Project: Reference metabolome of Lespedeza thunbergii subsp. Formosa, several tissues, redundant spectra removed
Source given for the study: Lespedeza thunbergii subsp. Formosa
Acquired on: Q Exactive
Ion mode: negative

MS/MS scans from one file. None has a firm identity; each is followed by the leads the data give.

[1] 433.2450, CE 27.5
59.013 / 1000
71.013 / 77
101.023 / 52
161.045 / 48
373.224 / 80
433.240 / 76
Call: Tentative formulas, best first: C22H33N4O5- 0.17.

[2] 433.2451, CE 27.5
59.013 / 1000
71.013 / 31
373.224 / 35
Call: Tentative formulas, best first: C22H33N4O5- 0.21.

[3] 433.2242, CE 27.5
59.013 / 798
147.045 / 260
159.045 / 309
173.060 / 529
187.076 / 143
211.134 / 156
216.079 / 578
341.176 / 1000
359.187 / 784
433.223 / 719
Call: Tentative formulas, best first: C25H29N4O3- 0.54. The first would be C25H30N4O3 as [M-H]-. Assuming C25H29N4O3-: fragments: 359.187 C22H23N4O-, 341.176 C22H21N4-, 211.134 C12H19O3-, 187.076 C12H11O2-, 173.060 C11H9O2-, 159.045 C10H7O2-, 147.045 C9H7O2-.

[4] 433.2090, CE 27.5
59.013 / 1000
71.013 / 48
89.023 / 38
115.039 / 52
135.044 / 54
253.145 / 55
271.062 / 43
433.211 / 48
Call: The ion is C20H33O10-.

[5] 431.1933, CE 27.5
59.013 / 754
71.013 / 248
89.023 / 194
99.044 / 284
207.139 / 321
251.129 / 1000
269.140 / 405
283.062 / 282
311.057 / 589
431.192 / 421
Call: Precursor loses C6H10O5 to 269.140. Tentative formulas, best first: C21H27N4O6- 0.58. Assuming C21H27N4O6-: assigned ions: 283.062 C16H11O5-, 269.140 C14H21O5-, 251.129 C14H19O4-, 207.139 C13H19O2-.

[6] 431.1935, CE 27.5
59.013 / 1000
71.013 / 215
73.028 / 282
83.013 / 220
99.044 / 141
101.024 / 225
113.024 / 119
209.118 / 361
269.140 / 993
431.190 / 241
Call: Precursor loses C6H10O5 to 269.140. Tentative formulas, best first: C21H27N4O6- 0.48.

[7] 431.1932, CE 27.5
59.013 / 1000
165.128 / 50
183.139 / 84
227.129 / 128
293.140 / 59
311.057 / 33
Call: Tentative formulas, best first: C21H27N4O6- 0.68. Assuming C21H27N4O6-: main product ions: 293.140 C16H21O5-, 227.129 C12H19O4-, 183.139 C11H19O2-, 165.128 C11H17O-.

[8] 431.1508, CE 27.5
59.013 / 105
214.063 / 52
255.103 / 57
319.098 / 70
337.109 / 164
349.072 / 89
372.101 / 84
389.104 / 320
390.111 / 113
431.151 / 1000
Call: Ion formula probably C26H23O6-. (p = 0.69).
Peak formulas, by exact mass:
- 214.063 C13H10O3-•
- 255.103 C16H15O3-
- 319.098 C20H15O4-
- 337.109 C20H17O5-
- 349.072 C20H13O6-
- 372.101 C23H16O5-•
- 389.104 C23H17O6-
- 390.111 C23H18O6-•
- 431.151 precursor

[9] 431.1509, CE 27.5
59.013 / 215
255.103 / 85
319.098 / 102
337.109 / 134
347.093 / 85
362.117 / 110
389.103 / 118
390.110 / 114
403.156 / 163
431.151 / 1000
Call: Precursor loses CO to 403.156.

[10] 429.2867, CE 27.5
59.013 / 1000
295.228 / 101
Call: Tentative formulas, best first: C24H37N4O3- 0.51. The first would be C24H38N4O3 as [M-H]-.

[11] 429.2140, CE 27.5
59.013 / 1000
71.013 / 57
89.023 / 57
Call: Tentative formulas, best first: C22H29N4O5- 0.53. The first would be C22H30N4O5 as [M-H]-.

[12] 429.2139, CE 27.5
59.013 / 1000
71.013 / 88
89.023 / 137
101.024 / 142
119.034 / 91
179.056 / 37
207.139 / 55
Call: Tentative formulas, best first: C22H29N4O5- 0.57. The first would be C22H30N4O5 as [M-H]-.

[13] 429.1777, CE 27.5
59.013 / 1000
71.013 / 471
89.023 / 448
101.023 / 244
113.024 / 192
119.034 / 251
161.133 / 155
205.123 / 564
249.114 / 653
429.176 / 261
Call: Tentative formulas, best first: C21H25N4O6- 0.53. The first would be C21H26N4O6 as [M-H]-. Assuming C21H25N4O6-: fragments: 249.114 C14H17O4-, 205.123 C13H17O2-, 161.133 C12H17-.

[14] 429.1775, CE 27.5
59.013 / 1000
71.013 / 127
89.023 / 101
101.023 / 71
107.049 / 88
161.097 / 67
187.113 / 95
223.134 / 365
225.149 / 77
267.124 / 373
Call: Precursor loses C6H10O5 to 267.124. Tentative formulas, best first: C21H25N4O6- 0.42.

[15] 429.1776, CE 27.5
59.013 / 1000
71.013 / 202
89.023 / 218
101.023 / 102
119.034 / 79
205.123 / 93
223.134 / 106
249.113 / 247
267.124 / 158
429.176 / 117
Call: Precursor loses C6H10O5 to 267.124. Tentative formulas, best first: C21H25N4O6- 0.48.

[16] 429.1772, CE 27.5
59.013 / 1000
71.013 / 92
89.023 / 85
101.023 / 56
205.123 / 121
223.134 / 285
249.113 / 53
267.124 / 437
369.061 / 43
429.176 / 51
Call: Precursor loses C6H10O5 to 267.124. Tentative formulas, best first: C21H25N4O6- 0.11.

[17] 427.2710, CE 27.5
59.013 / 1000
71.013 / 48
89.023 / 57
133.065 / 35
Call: Tentative formulas, best first: C24H35N4O3- 0.56. The first would be C24H36N4O3 as [M-H]-.

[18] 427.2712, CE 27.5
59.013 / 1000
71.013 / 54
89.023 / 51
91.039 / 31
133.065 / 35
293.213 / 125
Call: Tentative formulas, best first: C24H35N4O3- 0.58. The first would be C24H36N4O3 as [M-H]-.

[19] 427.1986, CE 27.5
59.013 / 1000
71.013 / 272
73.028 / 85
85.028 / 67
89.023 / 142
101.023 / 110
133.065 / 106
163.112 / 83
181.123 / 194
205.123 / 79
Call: Tentative formulas, best first: C22H27N4O5- 0.46.

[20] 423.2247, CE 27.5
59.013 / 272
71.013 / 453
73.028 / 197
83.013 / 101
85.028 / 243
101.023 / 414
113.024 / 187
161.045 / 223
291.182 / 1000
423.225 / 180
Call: Precursor loses C5H8O4 to 291.182. Tentative formulas, best first: C20H31N4O6- 0.15.

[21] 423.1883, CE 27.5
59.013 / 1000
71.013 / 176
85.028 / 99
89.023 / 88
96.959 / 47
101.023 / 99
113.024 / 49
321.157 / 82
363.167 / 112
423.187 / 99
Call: Precursor loses C2H4O2 to 363.167. Tentative formulas, best first: C19H27N4O7- 0.28.

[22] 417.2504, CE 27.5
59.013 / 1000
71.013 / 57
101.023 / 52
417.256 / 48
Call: Tentative formulas, best first: C22H33N4O4- 0.56. The first would be C22H34N4O4 as [M-H]-.

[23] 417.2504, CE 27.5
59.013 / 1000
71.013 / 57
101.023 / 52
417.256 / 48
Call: Tentative formulas, best first: C22H33N4O4- 0.56. The first would be C22H34N4O4 as [M-H]-.

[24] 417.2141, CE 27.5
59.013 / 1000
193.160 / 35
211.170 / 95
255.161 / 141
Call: Precursor loses C6H10O5 to 255.161. Tentative formulas, best first: C21H29N4O5- 0.57. The first would be C21H30N4O5 as [M-H]-. Assuming C21H29N4O5-: fragments: 255.161 C14H23O4-, 211.170 C13H23O2-.

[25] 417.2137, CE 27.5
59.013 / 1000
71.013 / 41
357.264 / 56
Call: Tentative formulas, best first: C21H29N4O5- 0.23.

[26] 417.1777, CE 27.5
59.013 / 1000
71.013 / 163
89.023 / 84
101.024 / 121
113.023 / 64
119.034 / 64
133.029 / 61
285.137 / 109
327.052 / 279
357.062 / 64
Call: Precursor loses C5H8O4 to 285.137. Tentative formulas, best first: C20H25N4O6- 0.23.

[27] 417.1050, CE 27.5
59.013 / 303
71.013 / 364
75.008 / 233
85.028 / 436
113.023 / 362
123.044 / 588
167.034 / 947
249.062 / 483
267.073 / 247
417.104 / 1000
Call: Tentative formulas, best first: C18H17N4O8- 0.53. The first would be C18H18N4O8 as [M-H]-. Assuming C18H17N4O8-: peaks explained: 267.073 C10H11N4O5-, 167.034 C8H7O4-, 123.044 C7H7O2-.

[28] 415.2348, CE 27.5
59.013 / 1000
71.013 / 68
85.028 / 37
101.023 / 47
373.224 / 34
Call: Tentative formulas, best first: C22H31N4O4- 0.76. The first would be C22H32N4O4 as [M-H]-.

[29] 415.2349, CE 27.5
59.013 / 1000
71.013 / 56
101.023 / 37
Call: Tentative formulas, best first: C22H31N4O4- 0.77. The first would be C22H32N4O4 as [M-H]-.

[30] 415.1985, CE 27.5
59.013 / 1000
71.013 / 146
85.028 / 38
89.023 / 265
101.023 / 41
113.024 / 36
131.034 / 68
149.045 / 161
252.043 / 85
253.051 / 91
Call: Tentative formulas, best first: C21H27N4O5- 0.27.

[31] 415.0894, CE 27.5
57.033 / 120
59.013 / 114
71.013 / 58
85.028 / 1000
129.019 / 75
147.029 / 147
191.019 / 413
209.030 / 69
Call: Tentative formulas, best first: C18H15N4O8- 0.23.

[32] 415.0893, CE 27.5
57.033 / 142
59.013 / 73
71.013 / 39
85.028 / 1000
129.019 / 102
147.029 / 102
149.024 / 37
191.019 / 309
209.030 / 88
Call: Tentative formulas, best first: C18H15N4O8- 0.28.

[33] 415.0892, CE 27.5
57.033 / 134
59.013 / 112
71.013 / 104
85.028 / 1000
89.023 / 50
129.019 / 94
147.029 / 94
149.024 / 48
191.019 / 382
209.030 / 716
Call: Tentative formulas, best first: C18H15N4O8- 0.32.

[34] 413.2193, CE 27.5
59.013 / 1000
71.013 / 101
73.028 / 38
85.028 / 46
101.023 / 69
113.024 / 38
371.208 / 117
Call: Tentative formulas, best first: C22H29N4O4- 0.51. The first would be C22H30N4O4 as [M-H]-.
